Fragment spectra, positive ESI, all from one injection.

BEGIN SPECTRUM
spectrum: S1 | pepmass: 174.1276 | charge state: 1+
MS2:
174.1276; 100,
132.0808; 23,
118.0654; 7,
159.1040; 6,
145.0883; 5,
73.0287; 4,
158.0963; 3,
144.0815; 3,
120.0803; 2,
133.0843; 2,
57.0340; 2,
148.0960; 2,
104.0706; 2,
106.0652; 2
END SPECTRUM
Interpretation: Likely 2,2,4-Trimethyl-1,2-dihydroquinoline, CC1=CC(C)(C)Nc2ccccc21 (C12H15N, [M+H]+). Class: Quinolines and derivatives. Confidence 0.84. Retention 667 s.
Structure candidates for C12H15N [M+H]+, most likely first: 2,2,4-Trimethyl-1,2-dihydroquinoline, CC1=CC(C)(C)Nc2ccccc21, p=0.84; none of these, p=0.16
Peak formulas, by exact mass: m/z 174.1276 C12H16N+ precursor; m/z 159.1040 C11H13N+•; m/z 158.0963 C11H12N+ (CH4 lost); m/z 145.0883 C10H11N+•; m/z 144.0815 C10H10N+ (C2H6 lost); m/z 132.0808 C9H10N+ (C3H6 lost); m/z 120.0803 C8H10N+ (C4H6 lost); m/z 118.0654 C8H8N+ (C4H8 lost); m/z 106.0652 C7H8N+ (C5H8 lost)

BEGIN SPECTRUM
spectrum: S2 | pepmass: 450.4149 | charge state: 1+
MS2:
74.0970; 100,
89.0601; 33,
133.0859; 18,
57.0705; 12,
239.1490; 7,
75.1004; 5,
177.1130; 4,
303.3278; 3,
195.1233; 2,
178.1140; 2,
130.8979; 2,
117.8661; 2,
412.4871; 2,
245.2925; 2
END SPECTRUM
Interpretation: Ion formula probably C25H56NO5+. Confidence 0.66. Retention 668 s.
Peak formulas, by exact mass: m/z 57.0705 C4H9+

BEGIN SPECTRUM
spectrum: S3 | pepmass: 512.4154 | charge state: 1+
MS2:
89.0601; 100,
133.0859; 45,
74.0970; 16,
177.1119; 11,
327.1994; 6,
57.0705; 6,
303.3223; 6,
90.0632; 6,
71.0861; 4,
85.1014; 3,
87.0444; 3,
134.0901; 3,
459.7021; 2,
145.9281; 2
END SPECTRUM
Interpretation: Tentatively Dodecylheptaglycol, CCCCCCCCCCCCOCCOCCOCCOCCOCCOCCOCCO or a related isomer (C26H54O8, [M+NH4]+). Class: Organooxygen compounds. Confidence 0.58. Retention 668 s.
Structure candidates for C26H54O8 [M+NH4]+, most likely first: Dodecylheptaglycol, CCCCCCCCCCCCOCCOCCOCCOCCOCCOCCOCCO, p=0.58; none of these, p=0.42
Peak formulas, by exact mass: m/z 177.1119 C8H17O4+; m/z 133.0859 C6H13O3+; m/z 89.0601 C4H9O2+; m/z 71.0861 C5H11+; m/z 57.0705 C4H9+

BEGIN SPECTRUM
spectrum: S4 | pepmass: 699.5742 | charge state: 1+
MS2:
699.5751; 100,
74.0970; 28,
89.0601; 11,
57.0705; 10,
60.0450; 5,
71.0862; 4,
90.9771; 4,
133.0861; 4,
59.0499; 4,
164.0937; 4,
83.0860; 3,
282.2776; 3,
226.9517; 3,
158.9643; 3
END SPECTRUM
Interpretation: Ion formula probably C39H80NaO8+. This ion alone may not settle the call. Retention 669 s.

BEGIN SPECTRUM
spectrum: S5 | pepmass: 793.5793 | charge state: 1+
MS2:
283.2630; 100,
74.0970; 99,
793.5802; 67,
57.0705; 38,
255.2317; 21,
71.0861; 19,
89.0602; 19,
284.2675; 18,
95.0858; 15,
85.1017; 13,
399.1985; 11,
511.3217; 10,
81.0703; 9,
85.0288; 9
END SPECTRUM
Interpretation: Fragments with one fitting formula: 95.0858 C7H11+, 89.0602 C4H9O2+, 85.1017 C6H13+, 85.0288 C4H5O2+, 81.0703 C6H9+, 74.0970 C4H12N+, 71.0861 C5H11+. Possible markers: 89.0602 (polyethylene glycol unit). Formula: undetermined. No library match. Retention 670 s.

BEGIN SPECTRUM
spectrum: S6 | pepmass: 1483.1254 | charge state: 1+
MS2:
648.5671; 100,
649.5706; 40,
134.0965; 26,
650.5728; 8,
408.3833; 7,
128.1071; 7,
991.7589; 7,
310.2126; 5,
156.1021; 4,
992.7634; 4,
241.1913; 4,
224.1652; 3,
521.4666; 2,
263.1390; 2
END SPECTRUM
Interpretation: Fragments with one fitting formula: 134.0965 C9H12N+, 128.1071 C7H14NO+. Formula: undetermined. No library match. Retention 672 s.

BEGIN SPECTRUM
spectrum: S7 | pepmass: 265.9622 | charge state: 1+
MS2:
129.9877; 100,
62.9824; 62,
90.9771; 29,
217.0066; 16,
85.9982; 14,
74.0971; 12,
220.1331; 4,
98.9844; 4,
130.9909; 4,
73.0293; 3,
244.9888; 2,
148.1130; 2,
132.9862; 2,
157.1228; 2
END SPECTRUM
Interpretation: Likely inorganic or metal-containing ion. Confidence 0.80. Retention 672 s.

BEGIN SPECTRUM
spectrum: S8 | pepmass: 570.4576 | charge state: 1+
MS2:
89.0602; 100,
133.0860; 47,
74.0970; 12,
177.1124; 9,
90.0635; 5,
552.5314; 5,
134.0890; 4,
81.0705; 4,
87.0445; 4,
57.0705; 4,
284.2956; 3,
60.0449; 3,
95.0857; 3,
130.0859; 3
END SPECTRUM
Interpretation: Ion C29H64NO9+, likely [M+NH4]+ of C29H60O9; structure open. Class: Organooxygen compounds. Confidence 0.70. Retention 672 s.
Structure candidates for C29H60O9 [M+NH4]+, most likely first: CCCCCCCCCCCCCOCCOCCOCCOCCOCCOCCOCCOCCO, p=0.19; none of these, p=0.81
Peak formulas, by exact mass: m/z 177.1124 C8H17O4+; m/z 133.0860 C6H13O3+; m/z 89.0602 C4H9O2+; m/z 81.0705 C6H9+

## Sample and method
Mass spectrometer: Q Exactive HF
Run details: run type: blank
Study: Tuebingen Forest Soil Meta-Metabolome
